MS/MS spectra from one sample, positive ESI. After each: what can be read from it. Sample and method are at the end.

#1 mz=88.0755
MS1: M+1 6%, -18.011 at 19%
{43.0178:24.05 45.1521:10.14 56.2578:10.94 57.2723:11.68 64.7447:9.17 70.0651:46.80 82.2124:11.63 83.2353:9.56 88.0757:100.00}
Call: Likely formula C4H9NO ([M+H]+, ion C4H10NO+). Confidence 0.88. Retention 18.8 min. Energy setting: 50.
Fragment ions: 88.0757 precursor | 70.0651 C4H8N+ (H2O lost) | 43.0178 C2H3O+ (C2H7N lost)
Chance of each structure for C4H9NO [M+H]+: Dimethylacetamide, CC(=O)N(C)C: 0.24 | 3-aminobutan-2-one, CC(=O)C(C)N: 0.07 | pyrrolidin-3-ol, OC1CCNC1: 0.04 | 2-(1-Aziridinyl)ethanol, OCCN1CC1: 0.03 | none of these: 0.62

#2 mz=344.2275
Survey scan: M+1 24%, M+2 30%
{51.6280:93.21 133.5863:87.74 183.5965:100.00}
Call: Tentative composition C14H34NO8+. A better scan would help confirm this. Much of the strong signal is not assigned to this ion. Retention 18.8 min. Energy setting: 50.

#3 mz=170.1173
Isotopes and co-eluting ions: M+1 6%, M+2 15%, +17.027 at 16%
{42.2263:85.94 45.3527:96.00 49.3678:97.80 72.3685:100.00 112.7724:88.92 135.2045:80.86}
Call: Composition C9H16NO2+; not identified further. A better scan would help confirm this. Much of the strong signal is not assigned to this ion. Retention 18.9 min. Energy setting: 50.

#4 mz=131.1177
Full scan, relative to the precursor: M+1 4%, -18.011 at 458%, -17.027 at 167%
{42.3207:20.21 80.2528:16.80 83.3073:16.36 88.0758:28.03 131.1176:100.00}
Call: Composition C6H15N2O+; not identified further. A better scan would help confirm this. Retention 18.9 min. Energy setting: 50.

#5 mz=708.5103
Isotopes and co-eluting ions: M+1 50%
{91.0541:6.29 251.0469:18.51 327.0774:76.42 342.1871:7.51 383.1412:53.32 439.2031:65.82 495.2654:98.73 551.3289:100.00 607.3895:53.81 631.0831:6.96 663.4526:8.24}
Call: By mass alone: 91.0541 C7H7+. Formula candidates: C44H71NO4P+ (92% of fragment height). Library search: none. Retention 18.9 min. Energy setting: 50.

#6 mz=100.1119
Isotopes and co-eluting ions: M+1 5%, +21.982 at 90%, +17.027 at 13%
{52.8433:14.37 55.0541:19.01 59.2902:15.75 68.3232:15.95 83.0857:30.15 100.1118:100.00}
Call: Composition C6H14N+; not identified further. Confidence 1.00. Retention 18.9 min. Energy setting: 50.
Fragment ions: 100.1118 precursor | 83.0857 C6H11+ (NH3 lost) | 55.0541 C4H7+ (C2H7N lost)

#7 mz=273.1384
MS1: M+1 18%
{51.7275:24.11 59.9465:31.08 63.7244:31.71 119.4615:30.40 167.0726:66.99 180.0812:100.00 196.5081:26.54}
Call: Composition C19H17N2+; not identified further. A better scan would help confirm this. Confidence 0.97. Retention 18.9 min. Energy setting: 50.
Fragment ions: 180.0812 C13H10N+ (C6H7N lost) | 167.0726 C12H9N+•
Chance of each structure for C19H16N2 [M+H]+: 9-(2-pyridin-2-ylethyl)carbazole, c1ccc(CCn2c3ccccc3c3ccccc32)nc1: 0.07 | 9-(2-pyridin-4-ylethyl)carbazole, c1ccc2c(c1)c1ccccc1n2CCc1ccncc1: 0.05 | none of these: 0.88

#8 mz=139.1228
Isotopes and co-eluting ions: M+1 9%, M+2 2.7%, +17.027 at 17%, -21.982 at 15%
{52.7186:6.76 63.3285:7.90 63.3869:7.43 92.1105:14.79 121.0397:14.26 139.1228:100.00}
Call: Composition C8H15N2+; not identified further. A better scan would help confirm this. Retention 18.9 min. Energy setting: 50.

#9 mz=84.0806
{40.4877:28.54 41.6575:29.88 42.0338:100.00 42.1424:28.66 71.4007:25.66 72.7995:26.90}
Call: Composition C5H10N+; not identified further. A better scan would help confirm this. Retention 18.9 min. Energy setting: 50.

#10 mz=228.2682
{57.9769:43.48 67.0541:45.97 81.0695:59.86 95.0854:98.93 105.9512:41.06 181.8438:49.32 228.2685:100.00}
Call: Composition C15H34N+; not identified further. The spectrum may be mixed. Retention 18.9 min. Energy setting: 50.

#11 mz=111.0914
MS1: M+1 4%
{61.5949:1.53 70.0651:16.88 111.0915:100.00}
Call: Composition C6H11N2+; not identified further. A better scan would help confirm this. Confidence 0.97. Retention 18.9 min. Energy setting: 50.
Fragment ions: 111.0915 precursor | 70.0651 C4H8N+ (C2H3N lost)

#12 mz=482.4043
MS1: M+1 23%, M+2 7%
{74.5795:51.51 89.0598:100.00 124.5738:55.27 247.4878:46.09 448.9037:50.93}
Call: Tentative composition C25H56NO7+. A better scan would help confirm this. Much of the strong signal is not assigned to this ion. Retention 18.9 min. Energy setting: 50.

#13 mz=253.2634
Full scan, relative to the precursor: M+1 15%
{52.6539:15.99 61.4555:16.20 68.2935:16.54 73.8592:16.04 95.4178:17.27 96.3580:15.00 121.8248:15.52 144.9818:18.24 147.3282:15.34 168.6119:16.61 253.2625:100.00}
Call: Tentative composition C16H33N2+. A better scan would help confirm this. Much of the strong signal is not assigned to this ion. Retention 18.9 min. Energy setting: 50.

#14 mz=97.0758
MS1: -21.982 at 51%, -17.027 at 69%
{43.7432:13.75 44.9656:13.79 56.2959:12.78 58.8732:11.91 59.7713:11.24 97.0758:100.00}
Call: Composition C5H9N2+; not identified further. A better scan would help confirm this. Retention 19.0 min. Energy setting: 50.

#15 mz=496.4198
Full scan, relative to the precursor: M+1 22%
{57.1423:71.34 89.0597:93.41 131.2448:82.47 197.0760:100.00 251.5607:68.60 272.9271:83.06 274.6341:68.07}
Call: Composition C26H58NO7+; not identified further. A better scan would help confirm this. Much of the strong signal is not assigned to this ion. Retention 19.0 min. Energy setting: 50.

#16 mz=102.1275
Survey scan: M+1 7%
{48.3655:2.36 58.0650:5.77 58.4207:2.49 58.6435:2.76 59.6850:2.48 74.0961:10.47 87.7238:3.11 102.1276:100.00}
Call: Likely formula C6H15N ([M+H]+, ion C6H16N+). Class: Organonitrogen compounds. Confidence 0.91. Retention 19.0 min. Energy setting: 50.
Fragment ions: 102.1276 precursor | 74.0961 C4H12N+ (C2H4 lost) | 58.0650 C3H8N+ (C3H8 lost)
Chance of each structure for C6H15N [M+H]+: Triethylamine, CCN(CC)CC: 0.50 | none of these: 0.50

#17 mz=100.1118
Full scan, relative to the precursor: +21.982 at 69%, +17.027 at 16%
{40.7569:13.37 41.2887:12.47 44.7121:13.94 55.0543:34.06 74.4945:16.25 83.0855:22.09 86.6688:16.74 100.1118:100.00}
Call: Composition C6H14N+; not identified further. Retention 19.0 min. Energy setting: 50.

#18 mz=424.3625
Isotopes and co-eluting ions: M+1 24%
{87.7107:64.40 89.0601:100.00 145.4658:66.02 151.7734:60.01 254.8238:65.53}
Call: Tentative composition C22H50NO6+. A better scan would help confirm this. Much of the strong signal is not assigned to this ion. Retention 19.0 min. Energy setting: 50.

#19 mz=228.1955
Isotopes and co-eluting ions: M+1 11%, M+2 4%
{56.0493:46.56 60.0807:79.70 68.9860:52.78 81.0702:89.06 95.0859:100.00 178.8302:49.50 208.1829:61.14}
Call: Composition C13H26NO2+; not identified further. Confidence 0.99. Retention 19.0 min. Energy setting: 50.
Fragment ions: 95.0859 C7H11+ (C6H15NO2 lost) | 81.0702 C6H9+ (C7H17NO2 lost) | 60.0807 C3H10N+ (C10H16O2 lost) | 56.0493 C3H6N+ (C10H20O2 lost)
Chance of each structure for C13H22O2 [M+NH4]+: Neryl propionate, CCC(=O)OCC=C(C)CCC=C(C)C: 0.20 | 1,5-Dimethyl-1-vinylhex-4-enyl propionate, C=CC(C)(CCC=C(C)C)OC(=O)CC: 0.04 | none of these: 0.76

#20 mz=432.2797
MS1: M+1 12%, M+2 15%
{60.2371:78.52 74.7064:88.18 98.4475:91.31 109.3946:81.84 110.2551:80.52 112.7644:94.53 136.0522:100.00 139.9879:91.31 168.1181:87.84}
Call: Tentative composition C18H42NO10+. A better scan would help confirm this. Much of the strong signal is not assigned to this ion. Retention 19.1 min. Energy setting: 50.

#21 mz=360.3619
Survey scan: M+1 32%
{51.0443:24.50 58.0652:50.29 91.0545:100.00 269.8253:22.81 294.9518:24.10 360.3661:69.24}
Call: Formula candidates: C25H46N+ (54% of fragment height). Assuming C25H46N+: fragments: 91.0545 C7H7+, 58.0652 C3H8N+. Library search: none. Retention 19.1 min. Energy setting: 50.

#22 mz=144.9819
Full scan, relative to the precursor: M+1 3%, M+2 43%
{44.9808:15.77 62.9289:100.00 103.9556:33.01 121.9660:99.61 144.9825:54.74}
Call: Reads as inorganic or metal-containing ion. Confidence 0.65. Retention 19.2 min. Energy setting: 50.

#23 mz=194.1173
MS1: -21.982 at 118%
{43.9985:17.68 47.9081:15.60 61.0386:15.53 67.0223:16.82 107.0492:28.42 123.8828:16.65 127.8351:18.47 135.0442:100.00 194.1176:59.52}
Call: Mass differences fit C3H9N to 135.0442. By mass alone: 107.0492 C7H7O+. No confident formula. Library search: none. Retention 19.2 min. Energy setting: 50.

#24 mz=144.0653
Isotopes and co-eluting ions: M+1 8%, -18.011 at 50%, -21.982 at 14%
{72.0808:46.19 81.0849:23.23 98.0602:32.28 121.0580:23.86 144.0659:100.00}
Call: Likely formula C6H9NO3 ([M+H]+, ion C6H10NO3+). Confidence 0.83. Retention 19.2 min. Energy setting: 50.
Fragment ions: 144.0659 precursor | 98.0602 C5H8NO+ (CH2O2 lost) | 72.0808 C4H10N+ (C2O3 lost)
Chance of each structure for C6H9NO3 [M+H]+: Trimethadione, CN1C(=O)OC(C)(C)C1=O: 0.34 | none of these: 0.66

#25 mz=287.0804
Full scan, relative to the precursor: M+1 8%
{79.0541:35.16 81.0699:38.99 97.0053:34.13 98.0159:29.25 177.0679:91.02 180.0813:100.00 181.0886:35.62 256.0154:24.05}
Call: Tentative composition C9H21O6P2+. Confidence 0.70. Retention 19.2 min. Energy setting: 50.
Fragment ions: 177.0679 C7H14O3P+ (C2H7O3P lost) | 97.0053 CH6O3P+ (C8H15O3P lost) | 81.0699 C6H9+ | 79.0541 C6H7+
Chance of each structure for C9H20O6P2 [M+H]+: CCC1(COP(C)(=O)OC)COP(C)(=O)OC1: 0.26 | none of these: 0.74

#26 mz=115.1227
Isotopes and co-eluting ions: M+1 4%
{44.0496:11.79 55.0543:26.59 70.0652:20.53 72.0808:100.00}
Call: Likely formula C6H14N2 ([M+H]+, ion C6H15N2+). Confidence 0.74. Retention 19.3 min. Energy setting: 50.
Fragment ions: 72.0808 C4H10N+ (C2H5N lost) | 70.0652 C4H8N+ (C2H7N lost) | 55.0543 C4H7+ (C2H8N2 lost) | 44.0496 C2H6N+ (C4H9N lost)
Chance of each structure for C6H14N2 [M+H]+: 2,4,5-trimethylimidazolidine, CC1NC(C)C(C)N1: 0.05 | 2-methyl-1,3-diazepane, CC1NCCCCN1: 0.04 | N'-ethenylbutane-1,4-diamine, C=CNCCCCN: 0.04 | 2-(aziridin-1-yl)-2-methylpropan-1-amine, CC(C)(CN)N1CC1: 0.03 | none of these: 0.84

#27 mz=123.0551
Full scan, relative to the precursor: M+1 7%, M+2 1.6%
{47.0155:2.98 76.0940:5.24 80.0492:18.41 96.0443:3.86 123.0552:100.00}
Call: [M+H]+ of C6H6N2O; a weak lead is Isonicotinamide, NC(=O)c1ccncc1 or something close to it. Confidence 0.53. Retention 19.3 min. Energy setting: 50.
Fragment ions: 123.0552 precursor | 96.0443 C5H6NO+ (HCN lost) | 80.0492 C5H6N+ (HNCO lost)
Chance of each structure for C6H6N2O [M+H]+: Nicotinamide, NC(=O)c1cccnc1: 0.30 | Isonicotinamide, NC(=O)c1ccncc1: 0.30 | none of these: 0.40

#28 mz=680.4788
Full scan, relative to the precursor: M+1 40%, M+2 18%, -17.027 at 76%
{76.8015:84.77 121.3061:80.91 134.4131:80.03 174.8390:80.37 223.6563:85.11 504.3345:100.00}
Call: Tentative composition C42H67NO4P+. Another ion of the same compound would help confirm this. Much of the strong signal is not assigned to this ion. Retention 19.3 min. Energy setting: 50.

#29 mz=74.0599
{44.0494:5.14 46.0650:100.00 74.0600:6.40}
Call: Likely formula C3H7NO ([M+H]+, ion C3H8NO+). Class: Carboxylic acids and derivatives. Confidence 0.99. The spectrum may be mixed. Retention 19.3 min. Energy setting: 50.
Fragment ions: 74.0600 precursor | 46.0650 C2H8N+ (CO lost) | 44.0494 C2H6N+ (CH2O lost)
Chance of each structure for C3H7NO [M+H]+: Dimethylformamide, CN(C)C=O: 0.41 | N-Methylacetamide, CNC(C)=O: 0.03 | none of these: 0.56

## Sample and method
Sample origin: Homo sapiens (uninfected)
Acquired on: Thermo Orbitrap Exploris 240
Health: uninfected
Time: 12 h
Treatment: vehicle (DMSO)
Material: red blood cells
Sample: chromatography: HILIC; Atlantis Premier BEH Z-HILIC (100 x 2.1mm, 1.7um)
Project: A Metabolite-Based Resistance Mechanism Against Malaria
